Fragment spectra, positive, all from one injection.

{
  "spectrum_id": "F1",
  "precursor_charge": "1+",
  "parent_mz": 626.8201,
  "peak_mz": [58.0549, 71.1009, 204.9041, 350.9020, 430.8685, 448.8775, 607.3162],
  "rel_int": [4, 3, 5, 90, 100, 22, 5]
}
Likely inorganic or metal-containing ion. Estimated probability 0.80. Elutes at 145 s.

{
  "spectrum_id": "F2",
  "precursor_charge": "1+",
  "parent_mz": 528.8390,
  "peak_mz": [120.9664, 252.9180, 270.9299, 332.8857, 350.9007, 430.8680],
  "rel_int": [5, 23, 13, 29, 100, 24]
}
Likely inorganic or metal-containing ion. Estimated probability 0.80. Elutes at 145 s.

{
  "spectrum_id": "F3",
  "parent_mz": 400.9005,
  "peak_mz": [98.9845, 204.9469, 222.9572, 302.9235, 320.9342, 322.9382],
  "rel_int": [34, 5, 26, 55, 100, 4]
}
Likely inorganic or metal-containing ion. Estimated probability 0.80. Elutes at 145 s.

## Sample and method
Source: Clostridium difficile
Instrument: UHPLC dionex 3000- qExactive Focus
Preparation in this study: Peptidoglycan extracted from exponential cultures, digested with mutanolysin, reduced with sodium borohydride, analysed by UHPLC Dionex 3000 with Q Exactive Focus in 0.1% formic acid.
Study design: Peptidoglycan muropeptide composition of Clostridium difficile 630Δerm and N-deacetylase mutants (pgdA, pgdB, csfV/pdaV, double and triple) was compared. The aim was to identify which enzymes N-deacetylate peptidoglycan, including complemented strains.
Strain: 630Δerm
Medium: sporulation medium
Material: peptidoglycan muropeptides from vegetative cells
Time: 6 h exponential growth
Study: 2020 LCMS CdifficilePGs deacetylation
Keywords: N-deacetylase, Lysozyme, peptidoglycan
MassIVE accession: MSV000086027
